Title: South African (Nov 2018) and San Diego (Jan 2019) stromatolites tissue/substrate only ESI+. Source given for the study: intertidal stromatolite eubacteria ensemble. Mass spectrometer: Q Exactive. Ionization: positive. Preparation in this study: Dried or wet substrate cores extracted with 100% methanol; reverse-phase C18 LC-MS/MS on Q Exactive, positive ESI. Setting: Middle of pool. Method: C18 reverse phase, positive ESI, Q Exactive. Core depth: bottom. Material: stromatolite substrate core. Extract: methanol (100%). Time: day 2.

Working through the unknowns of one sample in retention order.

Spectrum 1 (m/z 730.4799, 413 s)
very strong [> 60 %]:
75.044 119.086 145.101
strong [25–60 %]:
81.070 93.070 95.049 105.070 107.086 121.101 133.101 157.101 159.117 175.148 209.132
Low-mass fragments fit 159.117 C12H15+, 157.101 C12H13+, 145.101 C11H13+, 133.101 C10H13+, 121.101 C9H13+, 119.086 C9H11+, 107.086 C8H11+, 105.070 C8H9+, 95.049 C6H7O+, 93.070 C7H9+, 81.070 C6H9+, 75.044 C3H7O2+. Ranked ion formulas (unconfirmed): C42H69NO7P+, score 0.42. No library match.

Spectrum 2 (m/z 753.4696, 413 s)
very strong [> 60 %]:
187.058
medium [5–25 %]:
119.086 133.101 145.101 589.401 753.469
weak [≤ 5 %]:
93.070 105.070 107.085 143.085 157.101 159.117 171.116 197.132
Likely formula C46H66O7 ([M+Na]+, ion C46H66NaO7+).
Fragment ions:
  93.070 C7H9+
  119.086 C9H11+
  133.101 C10H13+
  145.101 C11H13+
  159.117 C12H15+
  171.116 C13H15+
  187.058 C6H12NaO5+
  589.401 C40H54NaO2+ (loss of C6H12O5)
  753.469 C46H66NaO7+ precursor
Candidates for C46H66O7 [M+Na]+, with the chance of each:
  Myxoxanthophyll, CC(C=CC=C(C)C=CC=C(C)C=CC(OC1OC(C)C(O)C(O)C1O)C(C)(C)O)=CC=CC=C(C)C=CC=C(C)C=CC1=C(C)CC(O)CC1(C)C: 16%
  not listed: 84%

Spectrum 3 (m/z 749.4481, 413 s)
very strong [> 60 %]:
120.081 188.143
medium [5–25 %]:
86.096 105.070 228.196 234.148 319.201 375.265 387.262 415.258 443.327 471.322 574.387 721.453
Losses from the precursor: CO to 721.453. Low-mass fragments fit 120.081 C8H10N+, 105.070 C8H9+, 86.096 C5H12N+. No confident formula. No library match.

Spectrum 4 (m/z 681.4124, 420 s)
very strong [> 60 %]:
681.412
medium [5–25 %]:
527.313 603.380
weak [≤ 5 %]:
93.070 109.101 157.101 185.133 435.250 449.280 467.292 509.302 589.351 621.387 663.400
[M+Na]+ of C42H58O6; best candidate, uncertain: Fucoxanthin, CC(=O)OC1CC(C)(C)C(=C=CC(C)=CC=CC(C)=CC=CC=C(C)C=CC=C(C)C(=O)CC23OC2(C)CC(O)CC3(C)C)C(C)(O)C1.
Fragment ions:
  93.070 C7H9+
  109.101 C8H13+
  157.101 C12H13+
  185.133 C14H17+
  435.250 C26H36NaO4+
  449.280 C31H38NaO+
  467.292 C31H40NaO2+
  509.302 C33H42NaO3+ (loss of C9H16O3)
  527.313 C33H44NaO4+ (loss of C9H14O2)
  603.380 C40H52NaO3+ (loss of C2H6O3)
  663.400 C42H56NaO5+ (loss of H2O)
  681.412 C42H58NaO6+ precursor
Candidates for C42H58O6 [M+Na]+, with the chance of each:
  Fucoxanthin, CC(=O)OC1CC(C)(C)C(=C=CC(C)=CC=CC(C)=CC=CC=C(C)C=CC=C(C)C(=O)CC23OC2(C)CC(O)CC3(C)C)C(C)(O)C1: 67%
  not listed: 33%

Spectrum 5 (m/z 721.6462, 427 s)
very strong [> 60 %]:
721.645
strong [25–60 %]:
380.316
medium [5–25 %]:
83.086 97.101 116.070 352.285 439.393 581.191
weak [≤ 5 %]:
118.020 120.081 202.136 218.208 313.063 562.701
Low-mass fragments fit 120.081 C8H10N+, 116.070 C5H10NO2+, 97.101 C7H13+, 83.086 C6H11+. No confident formula. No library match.

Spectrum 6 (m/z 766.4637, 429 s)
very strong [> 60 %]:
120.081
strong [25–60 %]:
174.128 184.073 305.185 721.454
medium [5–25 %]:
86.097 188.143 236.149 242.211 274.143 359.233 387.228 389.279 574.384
Low-mass fragments fit 174.128 C12H16N+, 120.081 C8H10N+, 86.097 C5H12N+. No confident formula. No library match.

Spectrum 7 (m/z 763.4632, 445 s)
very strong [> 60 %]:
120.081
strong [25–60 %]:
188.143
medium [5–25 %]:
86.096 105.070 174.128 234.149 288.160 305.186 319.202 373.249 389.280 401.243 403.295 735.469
Likely formula C43H62N4O8 ([M+H]+, ion C43H63N4O8+). Class: Peptidomimetics.
Fragment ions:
  86.096 C5H12N+
  105.070 C8H9+
  120.081 C8H10N+
  174.128 C12H16N+
  188.143 C13H18N+
  234.149 C14H20NO2+
  288.160 C17H22NO3+
  305.186 C17H25N2O3+
  319.202 C18H27N2O3+
  373.249 C22H33N2O3+
  389.280 C23H37N2O3+
  401.243 C23H33N2O4+
  403.295 C24H39N2O3+
  735.469 C42H63N4O7+ (loss of CO)

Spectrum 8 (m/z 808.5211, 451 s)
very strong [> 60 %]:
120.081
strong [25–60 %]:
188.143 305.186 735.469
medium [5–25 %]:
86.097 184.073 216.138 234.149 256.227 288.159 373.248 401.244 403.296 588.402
Low-mass fragments fit 120.081 C8H10N+, 86.097 C5H12N+. No confident formula. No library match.

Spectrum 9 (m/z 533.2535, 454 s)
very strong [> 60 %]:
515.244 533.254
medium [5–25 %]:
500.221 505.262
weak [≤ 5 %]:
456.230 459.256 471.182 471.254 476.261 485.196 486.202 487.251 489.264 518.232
Likely formula C33H32N4O3 ([M+H]+, ion C33H33N4O3+).
Fragment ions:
  487.251 C32H31N4O+ (loss of CH2O2)
  500.221 C32H28N4O2+•
  515.244 C33H31N4O2+ (loss of H2O)
  533.254 C33H33N4O3+ precursor

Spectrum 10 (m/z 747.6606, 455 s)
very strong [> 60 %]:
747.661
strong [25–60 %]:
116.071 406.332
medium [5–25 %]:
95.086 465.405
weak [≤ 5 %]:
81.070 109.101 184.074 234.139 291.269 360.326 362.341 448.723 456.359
Ranked ion formulas (unconfirmed): C46H87N2O5+, score 0.58. Assuming C46H87N2O5+: fragments: 465.405 C28H53N2O3+, 406.332 C25H44NO3+, 362.341 C24H44NO+, 360.326 C24H42NO+, 291.269 C20H35O+, 116.071 C5H10NO2+, 109.101 C8H13+, 95.086 C7H11+, 81.070 C6H9+. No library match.

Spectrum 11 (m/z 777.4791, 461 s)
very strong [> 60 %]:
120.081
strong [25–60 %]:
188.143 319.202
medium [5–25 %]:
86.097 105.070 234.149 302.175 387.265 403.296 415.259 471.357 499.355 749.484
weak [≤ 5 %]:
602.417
Likely formula C44H64N4O8 ([M+H]+, ion C44H65N4O8+).
Fragment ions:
  86.097 C5H12N+
  105.070 C8H9+
  120.081 C8H10N+
  188.143 C13H18N+
  234.149 C14H20NO2+
  302.175 C18H24NO3+
  319.202 C18H27N2O3+
  387.265 C23H35N2O3+
  403.296 C24H39N2O3+
  415.259 C24H35N2O4+
  471.357 C29H47N2O3+
  602.417 C34H56N3O6+ (loss of C10H9NO2)
  749.484 C43H65N4O7+ (loss of CO)

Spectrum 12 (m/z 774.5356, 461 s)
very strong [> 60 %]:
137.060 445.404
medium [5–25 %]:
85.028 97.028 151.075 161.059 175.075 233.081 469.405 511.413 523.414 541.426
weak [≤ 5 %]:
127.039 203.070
Low-mass fragments fit 97.028 C5H5O2+, 85.028 C4H5O2+. No confident formula. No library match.

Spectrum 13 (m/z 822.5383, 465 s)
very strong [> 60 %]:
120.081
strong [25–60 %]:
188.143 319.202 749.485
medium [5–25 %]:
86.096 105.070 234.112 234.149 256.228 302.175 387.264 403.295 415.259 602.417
Low-mass fragments fit 120.081 C8H10N+, 105.070 C8H9+, 86.096 C5H12N+. No confident formula. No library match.

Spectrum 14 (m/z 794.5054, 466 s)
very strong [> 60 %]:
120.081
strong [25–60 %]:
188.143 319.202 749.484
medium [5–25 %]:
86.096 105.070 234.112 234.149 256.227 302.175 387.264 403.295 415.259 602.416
Likely formula C44H64N4O8 ([M+NH4]+, ion C44H68N5O8+).
Fragment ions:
  86.096 C5H12N+
  105.070 C8H9+
  120.081 C8H10N+
  188.143 C13H18N+
  234.112 C13H16NO3+
  234.149 C14H20NO2+
  256.227 C15H30NO2+
  302.175 C18H24NO3+
  319.202 C18H27N2O3+
  387.264 C23H35N2O3+
  403.295 C24H39N2O3+
  415.259 C24H35N2O4+
  602.416 C34H56N3O6+ (loss of C10H12N2O2)
  749.484 C43H65N4O7+ (loss of CH3NO)

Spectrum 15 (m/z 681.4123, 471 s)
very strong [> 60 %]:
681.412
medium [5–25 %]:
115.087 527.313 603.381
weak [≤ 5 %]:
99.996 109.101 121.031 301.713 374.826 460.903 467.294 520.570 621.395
Likely Fucoxanthin, CC(=O)OC1CC(C)(C)C(=C=CC(C)=CC=CC(C)=CC=CC=C(C)C=CC=C(C)C(=O)CC23OC2(C)CC(O)CC3(C)C)C(C)(O)C1 or a close isomer (C42H58O6, [M+Na]+). This scan alone may not settle the call.
Fragment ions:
  109.101 C8H13+
  467.294 C33H39O2+
  527.313 C33H44NaO4+ (loss of C9H14O2)
  621.395 C42H53O4+ (loss of H5NaO2)
  681.412 C42H58NaO6+ precursor
Candidates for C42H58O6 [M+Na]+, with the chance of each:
  Fucoxanthin, CC(=O)OC1CC(C)(C)C(=C=CC(C)=CC=CC(C)=CC=CC=C(C)C=CC=C(C)C(=O)CC23OC2(C)CC(O)CC3(C)C)C(C)(O)C1: 43%
  CC(=O)OC1CC(C)(C)C(=CCC(C)=CC=CC(C)=CC=CC=C(C)C=CC=C(C)C(=O)CC23OC2(C)CC(O)CC32CC2)C(C)(O)C1: 5%
  CC(=O)OC1CC(C)(C)C(=CCC(C)=CC=CC(C)=CC=CC=C(C)C=CC=C(C)C(=O)CC23OC2(C)CC(O)C2CC23C)C(C)(O)C1: 5%
  CC(=O)OC1CC(O)C(=C=C(C)C(C)=CC=CC(C)=CC=CC=C(C)C=CC=C(C)C(=O)CC23OC2(C)CC(O)CC3(C)C)C(C)(C)C1: 4%
  CC(=O)OC1CC(C)(C)C2(C=CC(C)=CC=CC(C)=CC=CC=C(C)C=CC=C(C)C(=O)CC34OC3(C)CC(O)CC4(C)C)OC2(C)C1: 4%
  not listed: 39%

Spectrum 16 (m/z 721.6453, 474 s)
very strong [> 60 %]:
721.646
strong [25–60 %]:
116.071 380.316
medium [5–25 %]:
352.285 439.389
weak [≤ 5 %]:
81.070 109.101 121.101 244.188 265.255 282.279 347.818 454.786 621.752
Low-mass fragments fit 121.101 C9H13+, 116.071 C5H10NO2+, 81.070 C6H9+. Ranked ion formulas (unconfirmed): C44H85N2O5+, score 0.41. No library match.

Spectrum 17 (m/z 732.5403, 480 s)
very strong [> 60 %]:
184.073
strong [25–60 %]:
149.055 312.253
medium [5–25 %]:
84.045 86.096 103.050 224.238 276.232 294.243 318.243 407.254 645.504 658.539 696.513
Low-mass fragments fit 103.050 C3H7N2O2+, 86.096 C5H12N+, 84.045 C4H6NO+. No confident formula. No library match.

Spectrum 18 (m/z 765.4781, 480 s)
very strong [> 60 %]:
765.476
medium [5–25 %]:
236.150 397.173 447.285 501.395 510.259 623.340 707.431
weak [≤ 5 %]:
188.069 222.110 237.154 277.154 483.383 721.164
Likely formula C41H66N4O8 ([M+Na]+, ion C41H66N4NaO8+). This ion alone may not settle the call.
Fragment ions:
  188.069 C9H11NNaO2+
  222.110 C10H17NNaO3+
  236.150 C10H22NO5+
  277.154 C15H21N2O3+
  623.340 C32H48N4NaO7+ (loss of C9H18O)
  765.476 C41H66N4NaO8+ precursor

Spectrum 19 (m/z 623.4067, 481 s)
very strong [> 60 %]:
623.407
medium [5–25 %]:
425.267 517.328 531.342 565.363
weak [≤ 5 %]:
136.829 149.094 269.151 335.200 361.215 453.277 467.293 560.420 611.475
Likely formula C40H56O4 ([M+Na]+, ion C40H56NaO4+). Class: Prenol lipids.
Fragment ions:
  149.094 C8H14NaO+
  269.151 C16H22NaO2+
  335.200 C23H27O2+
  517.328 C32H46NaO4+ (loss of C8H10)
  565.363 C37H50NaO3+ (loss of C3H6O)
  623.407 C40H56NaO4+ precursor
Candidates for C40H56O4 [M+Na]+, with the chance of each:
  violaxanthin, CC(C=CC=C(C)C=CC12OC1(C)CC(O)CC2(C)C)=CC=CC=C(C)C=CC=C(C)C=CC12OC1(C)CC(O)CC2(C)C: 6%
  capsorubin, CC(C=CC=C(C)C=CC(=O)C1(C)CC(O)CC1(C)C)=CC=CC=C(C)C=CC=C(C)C=CC(=O)C1(C)CC(O)CC1(C)C: 5%
  9'-cis-neoxanthin, CC(C=C=C1C(C)(C)CC(O)CC1(C)O)=CC=CC(C)=CC=CC=C(C)C=CC=C(C)C=CC12OC1(C)CC(O)CC2(C)C: 4%
  not listed: 85%

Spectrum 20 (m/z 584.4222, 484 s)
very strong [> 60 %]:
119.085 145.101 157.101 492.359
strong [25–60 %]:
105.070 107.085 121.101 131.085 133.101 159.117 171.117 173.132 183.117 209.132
Low-mass fragments fit 173.132 C13H17+, 171.117 C13H15+, 159.117 C12H15+, 157.101 C12H13+, 145.101 C11H13+, 133.101 C10H13+, 131.085 C10H11+, 121.101 C9H13+, 119.085 C9H11+, 107.085 C8H11+, 105.070 C8H9+. Ranked ion formulas (unconfirmed): C36H59NO3P+, score 0.15. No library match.

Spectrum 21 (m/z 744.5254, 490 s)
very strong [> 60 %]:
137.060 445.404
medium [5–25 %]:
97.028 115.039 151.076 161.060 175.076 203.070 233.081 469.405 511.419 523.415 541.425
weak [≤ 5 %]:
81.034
Best ion formula, uncertain: C40H74NO11+.
Fragment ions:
  81.034 C5H5O+
  97.028 C5H5O2+
  115.039 C5H7O3+
  137.060 C8H9O2+
  151.076 C9H11O2+
  161.060 C10H9O2+
  175.076 C11H11O2+
  203.070 C12H11O3+
  233.081 C13H13O4+
  445.404 C30H53O2+

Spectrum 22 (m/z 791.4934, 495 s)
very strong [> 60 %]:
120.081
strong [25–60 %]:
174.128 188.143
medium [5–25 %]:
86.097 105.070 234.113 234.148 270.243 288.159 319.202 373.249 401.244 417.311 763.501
Losses from the precursor: CO to 763.501. Low-mass fragments fit 174.128 C12H16N+, 120.081 C8H10N+, 105.070 C8H9+, 86.097 C5H12N+. No confident formula. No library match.

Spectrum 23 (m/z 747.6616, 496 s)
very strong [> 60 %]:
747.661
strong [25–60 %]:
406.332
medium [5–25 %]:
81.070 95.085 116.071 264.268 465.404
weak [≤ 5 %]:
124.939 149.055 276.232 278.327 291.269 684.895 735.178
Low-mass fragments fit 116.071 C5H10NO2+, 95.085 C7H11+, 81.070 C6H9+. Ranked ion formulas (unconfirmed): C46H87N2O5+, score 0.43. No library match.

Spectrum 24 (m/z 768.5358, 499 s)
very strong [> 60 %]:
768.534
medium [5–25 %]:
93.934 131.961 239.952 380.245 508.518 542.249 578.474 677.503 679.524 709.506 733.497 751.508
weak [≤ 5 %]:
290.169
Losses from the precursor: NH3 to 751.508, H2O + NH3 to 733.497. No confident formula. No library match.

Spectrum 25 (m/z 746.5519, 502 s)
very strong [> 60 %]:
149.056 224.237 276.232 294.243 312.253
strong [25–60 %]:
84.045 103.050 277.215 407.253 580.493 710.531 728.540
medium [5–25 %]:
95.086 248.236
Losses from the precursor: H2O to 728.540, 2 H2O to 710.531. Low-mass fragments fit 103.050 C3H7N2O2+, 95.086 C7H11+, 84.045 C4H6NO+. No confident formula. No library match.

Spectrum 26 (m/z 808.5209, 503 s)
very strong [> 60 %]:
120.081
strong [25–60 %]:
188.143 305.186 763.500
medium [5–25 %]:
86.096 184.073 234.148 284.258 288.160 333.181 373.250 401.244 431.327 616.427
Best ion formula, uncertain: C45H70N5O8+.
Fragment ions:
  86.096 C5H12N+
  120.081 C8H10N+
  188.143 C13H18N+
  234.148 C14H20NO2+
  284.258 C17H34NO2+
  288.160 C17H22NO3+
  305.186 C17H25N2O3+
  333.181 C18H25N2O4+
  373.250 C22H33N2O3+
  401.244 C23H33N2O4+
  431.327 C26H43N2O3+
  763.500 C44H67N4O7+ (loss of CH3NO)

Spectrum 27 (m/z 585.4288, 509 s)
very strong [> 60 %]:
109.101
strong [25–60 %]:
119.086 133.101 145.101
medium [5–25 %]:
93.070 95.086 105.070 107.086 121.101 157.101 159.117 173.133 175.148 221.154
Tentatively Antheraxanthin, CC(C=CC=C(C)C=CC1=C(C)CC(O)CC1(C)C)=CC=CC=C(C)C=CC=C(C)C=CC12OC1(C)CC(O)CC2(C)C or a related isomer (C40H56O3, [M+H]+). Class: Prenol lipids.
Fragment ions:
  93.070 C7H9+
  95.086 C7H11+
  105.070 C8H9+
  107.086 C8H11+
  109.101 C8H13+
  119.086 C9H11+
  121.101 C9H13+
  133.101 C10H13+
  145.101 C11H13+
  157.101 C12H13+
  159.117 C12H15+
  173.133 C13H17+
  175.148 C13H19+
  221.154 C14H21O2+
Candidates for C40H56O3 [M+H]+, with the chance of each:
  capsanthin, CC(C=CC=C(C)C=CC(=O)C1(C)CC(O)CC1(C)C)=CC=CC=C(C)C=CC=C(C)C=CC1=C(C)CC(O)CC1(C)C: 30%
  Antheraxanthin, CC(C=CC=C(C)C=CC1=C(C)CC(O)CC1(C)C)=CC=CC=C(C)C=CC=C(C)C=CC12OC1(C)CC(O)CC2(C)C: 26%
  CC(=O)CCCC(C)(C)C(=O)C=CC(C)=CC=CC(C)=CC=CC=C(C)C=CC=C(C)C=CC12OC1(C)CCCC2(C)C: 6%
  not listed: 38%

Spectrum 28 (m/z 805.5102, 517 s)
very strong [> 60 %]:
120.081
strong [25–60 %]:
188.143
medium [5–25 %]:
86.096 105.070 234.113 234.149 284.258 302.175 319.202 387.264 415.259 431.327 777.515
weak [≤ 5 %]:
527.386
Best ion formula, uncertain: C46H69N4O8+.
Fragment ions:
  86.096 C5H12N+
  105.070 C8H9+
  120.081 C8H10N+
  188.143 C13H18N+
  234.113 C13H16NO3+
  234.149 C14H20NO2+
  284.258 C17H34NO2+
  302.175 C18H24NO3+
  319.202 C18H27N2O3+
  387.264 C23H35N2O3+
  415.259 C24H35N2O4+
  431.327 C26H43N2O3+
  527.386 C32H51N2O4+
  777.515 C45H69N4O7+ (loss of CO)

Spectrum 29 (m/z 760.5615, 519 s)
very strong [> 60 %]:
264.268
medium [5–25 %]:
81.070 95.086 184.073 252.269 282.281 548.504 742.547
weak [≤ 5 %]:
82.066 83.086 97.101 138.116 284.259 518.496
Low-mass fragments fit 95.086 C7H11+, 81.070 C6H9+. No confident formula. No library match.
